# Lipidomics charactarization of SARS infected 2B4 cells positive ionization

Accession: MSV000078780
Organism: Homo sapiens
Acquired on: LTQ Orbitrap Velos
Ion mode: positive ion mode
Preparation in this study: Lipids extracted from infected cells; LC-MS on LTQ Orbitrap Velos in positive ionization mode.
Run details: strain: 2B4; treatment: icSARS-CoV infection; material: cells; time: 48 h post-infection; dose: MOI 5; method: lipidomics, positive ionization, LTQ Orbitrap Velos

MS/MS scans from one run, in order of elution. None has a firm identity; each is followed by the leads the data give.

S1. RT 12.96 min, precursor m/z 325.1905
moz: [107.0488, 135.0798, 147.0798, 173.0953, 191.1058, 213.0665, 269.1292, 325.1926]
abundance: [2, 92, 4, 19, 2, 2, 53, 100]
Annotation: Mass differences fit C4H8 to 269.1292. Fragments with one fitting formula: 135.0798 C9H11O+. Tentative formulas, best first: C18H30O3P+, score 0.19; C19H30ClO2+, score 0.11. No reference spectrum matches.

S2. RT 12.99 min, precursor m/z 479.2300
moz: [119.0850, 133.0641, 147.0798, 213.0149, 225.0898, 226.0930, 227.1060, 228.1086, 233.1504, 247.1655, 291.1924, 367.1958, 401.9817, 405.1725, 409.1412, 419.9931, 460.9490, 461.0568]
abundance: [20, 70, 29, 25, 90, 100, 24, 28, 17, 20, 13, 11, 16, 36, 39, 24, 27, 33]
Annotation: Fragments with one fitting formula: 119.0850 C9H11+. No formula scored well. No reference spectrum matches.

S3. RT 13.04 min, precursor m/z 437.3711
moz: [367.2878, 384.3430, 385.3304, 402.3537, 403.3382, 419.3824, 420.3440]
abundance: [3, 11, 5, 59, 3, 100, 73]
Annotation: Ion formula probably C26H49N2O3+. This scan alone may not settle the call. Much of the strong signal is not assigned to this ion.

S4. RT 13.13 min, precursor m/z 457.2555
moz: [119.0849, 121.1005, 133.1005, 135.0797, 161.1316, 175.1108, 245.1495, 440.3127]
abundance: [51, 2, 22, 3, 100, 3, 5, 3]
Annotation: Ion formula probably C27H37O6+. This scan alone may not settle the call. (p = 0.79).
Fragment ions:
- 161.1316 = C12H17+
- 133.1005 = C10H13+
- 119.0849 = C9H11+

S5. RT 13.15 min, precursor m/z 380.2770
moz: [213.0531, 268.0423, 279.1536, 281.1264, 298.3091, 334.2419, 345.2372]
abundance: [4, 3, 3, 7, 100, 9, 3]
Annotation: Ion formula probably C22H38NO4+. This scan alone may not settle the call. Much of the strong signal is not assigned to this ion.

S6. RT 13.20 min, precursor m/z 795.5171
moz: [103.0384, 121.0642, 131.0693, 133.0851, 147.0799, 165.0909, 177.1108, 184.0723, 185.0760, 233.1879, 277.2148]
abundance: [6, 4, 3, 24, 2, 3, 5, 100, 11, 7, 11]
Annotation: Fragments with one fitting formula: 133.0851 C6H13O3+, 103.0384 C4H7O3+. Commonly read as 133.0851 (polyethylene glycol unit), though other structures fit. No formula scored well. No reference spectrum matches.

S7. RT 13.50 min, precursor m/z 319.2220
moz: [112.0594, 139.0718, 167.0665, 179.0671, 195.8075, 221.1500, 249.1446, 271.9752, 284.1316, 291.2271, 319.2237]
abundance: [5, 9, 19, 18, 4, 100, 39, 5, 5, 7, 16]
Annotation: Tentative formulas, best first: C18H32NaO3+, score 0.09. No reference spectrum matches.

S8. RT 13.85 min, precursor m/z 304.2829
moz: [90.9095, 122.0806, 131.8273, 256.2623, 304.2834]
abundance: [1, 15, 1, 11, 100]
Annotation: Ion formula probably C17H38NO3+. (p = 0.89).
Fragment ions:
- 304.2834 = C17H38NO3+ (precursor)
- 256.2623 = C16H34NO+
- 122.0806 = C4H12NO3+

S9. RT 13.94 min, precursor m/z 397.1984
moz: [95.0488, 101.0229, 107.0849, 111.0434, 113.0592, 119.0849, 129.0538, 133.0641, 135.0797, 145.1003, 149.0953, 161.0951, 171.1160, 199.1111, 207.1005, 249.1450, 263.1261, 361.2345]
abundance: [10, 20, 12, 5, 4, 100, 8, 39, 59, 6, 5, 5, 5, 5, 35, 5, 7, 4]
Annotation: Likely formula C24H28O5 ([M+H]+, ion C24H29O5+). (p = 0.76).
Fragment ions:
- 263.1261 = C15H19O4+
- 207.1005 = C12H15O3+
- 199.1111 = C14H15O+
- 171.1160 = C13H15+
- 161.0951 = C11H13O+
- 149.0953 = C10H13O+
- 145.1003 = C11H13+
- 135.0797 = C9H11O+
- 133.0641 = C9H9O+
- 129.0538 = C6H9O3+
- 119.0849 = C9H11+
- 111.0434 = C6H7O2+
- 107.0849 = C8H11+
- 101.0229 = C4H5O3+
- 95.0488 = C6H7O+

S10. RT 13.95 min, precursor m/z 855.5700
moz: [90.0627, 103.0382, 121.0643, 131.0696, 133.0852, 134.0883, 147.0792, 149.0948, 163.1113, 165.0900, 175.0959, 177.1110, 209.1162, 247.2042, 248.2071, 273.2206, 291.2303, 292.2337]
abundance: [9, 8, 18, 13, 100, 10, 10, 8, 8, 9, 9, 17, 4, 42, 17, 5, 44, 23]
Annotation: Fragments with one fitting formula: 163.1113 C11H15O+, 133.0852 C6H13O3+, 131.0696 C6H11O3+, 121.0643 C8H9O+, 103.0382 C4H7O3+. Commonly read as 133.0852 (polyethylene glycol unit), though other structures fit. No formula scored well. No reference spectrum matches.

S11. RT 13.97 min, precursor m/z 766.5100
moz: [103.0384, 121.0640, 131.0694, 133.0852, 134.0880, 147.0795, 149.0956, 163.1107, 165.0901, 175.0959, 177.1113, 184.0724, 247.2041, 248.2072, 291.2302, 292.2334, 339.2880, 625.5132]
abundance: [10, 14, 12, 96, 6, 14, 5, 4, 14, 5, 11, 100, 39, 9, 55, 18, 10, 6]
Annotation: Fragments with one fitting formula: 149.0956 C10H13O+, 133.0852 C6H13O3+, 131.0694 C6H11O3+, 121.0640 C8H9O+, 103.0384 C4H7O3+. Commonly read as 133.0852 (polyethylene glycol unit), though other structures fit. No formula scored well. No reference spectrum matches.

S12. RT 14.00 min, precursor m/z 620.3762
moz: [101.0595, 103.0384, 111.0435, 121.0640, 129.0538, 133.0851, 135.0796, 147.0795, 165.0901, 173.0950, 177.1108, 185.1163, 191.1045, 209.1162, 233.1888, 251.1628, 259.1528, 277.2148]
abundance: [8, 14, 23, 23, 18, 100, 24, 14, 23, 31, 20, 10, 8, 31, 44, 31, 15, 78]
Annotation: Tentative formulas, best first: C34H54NO9+, score 0.74. If right, neutral C34H50O9, [M+NH4]+. Assuming C34H54NO9+: fragment formulas: 277.2148 C18H29O2+, 259.1528 C13H23O5+, 251.1628 C15H23O3+, 233.1888 C16H25O+, 209.1162 C12H17O3+, 185.1163 C10H17O3+, 173.0950 C12H13O+, 165.0901 C10H13O2+, 147.0795 C10H11O+, 135.0796 C9H11O+, 129.0538 C6H9O3+, 121.0640 C8H9O+, 111.0435 C6H7O2+, 103.0384 C4H7O3+, 101.0595 C5H9O2+. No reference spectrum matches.

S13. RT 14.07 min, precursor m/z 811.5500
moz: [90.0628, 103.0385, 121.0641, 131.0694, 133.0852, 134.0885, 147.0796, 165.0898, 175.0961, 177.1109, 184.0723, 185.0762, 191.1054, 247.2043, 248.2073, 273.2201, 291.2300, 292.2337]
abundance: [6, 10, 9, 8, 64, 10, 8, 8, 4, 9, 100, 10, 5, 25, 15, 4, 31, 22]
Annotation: Fragments with one fitting formula: 133.0852 C6H13O3+, 131.0694 C6H11O3+, 121.0641 C8H9O+, 103.0385 C4H7O3+. Commonly read as 133.0852 (polyethylene glycol unit), though other structures fit. No formula scored well. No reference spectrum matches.

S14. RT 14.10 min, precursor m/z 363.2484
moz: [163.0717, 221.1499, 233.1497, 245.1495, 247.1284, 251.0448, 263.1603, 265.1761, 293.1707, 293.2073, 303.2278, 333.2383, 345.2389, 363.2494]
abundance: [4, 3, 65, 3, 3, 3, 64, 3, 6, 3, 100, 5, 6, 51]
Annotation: Mass differences fit C2H4O2 to 303.2278. Tentative formulas, best first: C20H36NaO4+, score 0.23. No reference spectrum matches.

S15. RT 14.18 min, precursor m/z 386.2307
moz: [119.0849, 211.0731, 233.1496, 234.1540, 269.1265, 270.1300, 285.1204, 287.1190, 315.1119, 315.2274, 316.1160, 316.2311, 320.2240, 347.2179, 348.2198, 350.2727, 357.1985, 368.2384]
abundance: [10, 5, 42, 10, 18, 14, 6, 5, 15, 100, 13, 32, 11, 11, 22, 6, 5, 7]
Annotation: Ion formula probably C23H32NO4+. This scan alone may not settle the call. Much of the strong signal is not assigned to this ion.

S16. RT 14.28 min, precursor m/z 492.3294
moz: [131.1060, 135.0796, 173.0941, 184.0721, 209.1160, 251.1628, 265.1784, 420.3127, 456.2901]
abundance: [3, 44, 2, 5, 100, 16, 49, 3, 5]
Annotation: [M+NH4]+ of C28H42O6; a weak lead is CCC(C)OCC(O)COc1ccc(C(C)(C)c2ccc(OCC(O)COC(C)C)cc2)cc1 or something close to it. Likely class: Benzene and substituted derivatives. (p = 0.51).
Possible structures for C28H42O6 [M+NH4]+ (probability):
- CC(C)OCC(O)COc1ccc(C(C)(C)c2ccc(OCC(O)COC(C)(C)C)cc2)cc1 0.20
- CCC(C)OCC(O)COc1ccc(C(C)(C)c2ccc(OCC(O)COC(C)C)cc2)cc1 0.14
- other 0.66
Fragment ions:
- 265.1784 = C16H25O3+
- 251.1628 = C15H23O3+
- 209.1160 = C12H17O3+
- 135.0796 = C9H11O+

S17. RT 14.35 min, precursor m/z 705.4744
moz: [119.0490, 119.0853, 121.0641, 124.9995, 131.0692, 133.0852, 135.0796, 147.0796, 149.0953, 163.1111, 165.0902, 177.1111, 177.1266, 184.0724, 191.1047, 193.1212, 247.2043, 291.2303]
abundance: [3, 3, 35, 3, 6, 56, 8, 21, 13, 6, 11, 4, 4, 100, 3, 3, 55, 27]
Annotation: Fragments with one fitting formula: 163.1111 C11H15O+, 149.0953 C10H13O+, 135.0796 C9H11O+, 133.0852 C6H13O3+, 121.0641 C8H9O+. Commonly read as 133.0852 (polyethylene glycol unit), though other structures fit. No formula scored well. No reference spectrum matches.

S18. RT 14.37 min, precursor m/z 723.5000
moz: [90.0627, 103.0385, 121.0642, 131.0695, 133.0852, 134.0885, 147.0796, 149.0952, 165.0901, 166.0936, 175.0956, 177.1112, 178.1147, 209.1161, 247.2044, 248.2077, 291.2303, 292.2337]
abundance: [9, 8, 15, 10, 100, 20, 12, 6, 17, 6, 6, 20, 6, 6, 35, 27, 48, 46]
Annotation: Fragments with one fitting formula: 149.0952 C10H13O+, 133.0852 C6H13O3+, 131.0695 C6H11O3+, 121.0642 C8H9O+, 103.0385 C4H7O3+. Commonly read as 133.0852 (polyethylene glycol unit), though other structures fit. No formula scored well. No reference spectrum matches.

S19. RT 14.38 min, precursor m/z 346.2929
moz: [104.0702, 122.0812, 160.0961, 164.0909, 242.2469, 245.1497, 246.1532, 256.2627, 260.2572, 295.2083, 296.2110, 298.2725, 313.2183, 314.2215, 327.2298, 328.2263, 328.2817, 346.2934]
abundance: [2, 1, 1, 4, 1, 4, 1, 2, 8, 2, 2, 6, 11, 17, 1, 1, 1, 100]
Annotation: Ion formula probably C19H40NO4+. This scan alone may not settle the call.

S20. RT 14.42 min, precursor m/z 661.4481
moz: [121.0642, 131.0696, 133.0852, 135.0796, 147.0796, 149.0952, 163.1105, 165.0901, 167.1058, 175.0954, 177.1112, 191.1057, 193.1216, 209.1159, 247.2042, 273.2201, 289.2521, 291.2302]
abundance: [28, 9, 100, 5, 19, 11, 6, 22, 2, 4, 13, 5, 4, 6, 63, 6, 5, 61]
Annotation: [M+H]+ of C35H64O11; a weak lead is CCCCCCCCCc1ccc(OCCOCCOCCOCCOCCOCCOCCOCCOCCOCCO)cc1 or something close to it. (p = 0.52).
Possible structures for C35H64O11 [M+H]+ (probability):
- CCCCCCCCCc1ccc(OCCOCCOCCOCCOCCOCCOCCOCCOCCOCCO)cc1 0.41
- CCCCCCCCCc1ccccc1OCCOCCOCCOCCOCCOCCOCCOCCOCCOCCO 0.04
- other 0.55
Fragment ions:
- 291.2302 = C19H31O2+
- 289.2521 = C20H33O+
- 273.2201 = C19H29O+
- 247.2042 = C17H27O+
- 209.1159 = C12H17O3+
- 193.1216 = C12H17O2+
- 191.1057 = C12H15O2+
- 177.1112 = C8H17O4+
- 165.0901 = C10H13O2+
- 163.1105 = C11H15O+
- 149.0952 = C10H13O+
- 147.0796 = C10H11O+
- 135.0796 = C9H11O+
- 133.0852 = C6H13O3+
- 131.0696 = C6H11O3+
- 121.0642 = C8H9O+

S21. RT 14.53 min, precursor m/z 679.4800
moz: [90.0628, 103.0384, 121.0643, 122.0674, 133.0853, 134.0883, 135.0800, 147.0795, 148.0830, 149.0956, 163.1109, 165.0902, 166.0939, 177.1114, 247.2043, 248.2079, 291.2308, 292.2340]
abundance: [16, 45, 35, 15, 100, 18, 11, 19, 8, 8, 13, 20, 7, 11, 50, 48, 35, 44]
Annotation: Fragments with one fitting formula: 163.1109 C11H15O+, 149.0956 C10H13O+, 135.0800 C9H11O+, 133.0853 C6H13O3+, 121.0643 C8H9O+, 103.0384 C4H7O3+. Commonly read as 133.0853 (polyethylene glycol unit), though other structures fit. No formula scored well. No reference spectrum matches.

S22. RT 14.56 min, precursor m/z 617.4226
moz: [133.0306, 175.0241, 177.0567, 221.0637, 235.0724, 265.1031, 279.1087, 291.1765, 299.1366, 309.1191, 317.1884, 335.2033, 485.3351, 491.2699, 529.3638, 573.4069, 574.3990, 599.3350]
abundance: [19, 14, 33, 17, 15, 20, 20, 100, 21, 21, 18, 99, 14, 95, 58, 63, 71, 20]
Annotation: The ion is C33H61O10+. This scan alone may not settle the call. Much of the strong signal is not assigned to this ion.

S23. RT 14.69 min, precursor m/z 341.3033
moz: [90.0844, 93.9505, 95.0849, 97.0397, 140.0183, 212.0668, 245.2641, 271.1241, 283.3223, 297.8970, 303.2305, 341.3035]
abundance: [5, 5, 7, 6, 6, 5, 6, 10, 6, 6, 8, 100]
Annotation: The ion is C21H41O3+. This scan alone may not settle the call.

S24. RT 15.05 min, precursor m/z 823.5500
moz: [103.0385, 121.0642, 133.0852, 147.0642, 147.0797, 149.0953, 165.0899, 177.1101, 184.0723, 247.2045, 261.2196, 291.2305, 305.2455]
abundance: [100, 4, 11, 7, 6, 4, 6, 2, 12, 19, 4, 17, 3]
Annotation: Fragments with one fitting formula: 133.0852 C6H13O3+, 103.0385 C4H7O3+. No formula scored well. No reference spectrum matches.

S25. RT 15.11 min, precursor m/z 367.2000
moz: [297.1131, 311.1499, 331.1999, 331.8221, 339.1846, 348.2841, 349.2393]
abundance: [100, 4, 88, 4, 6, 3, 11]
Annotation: Tentative formulas, best first: C22H27N2O3+, score 0.29. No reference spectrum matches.
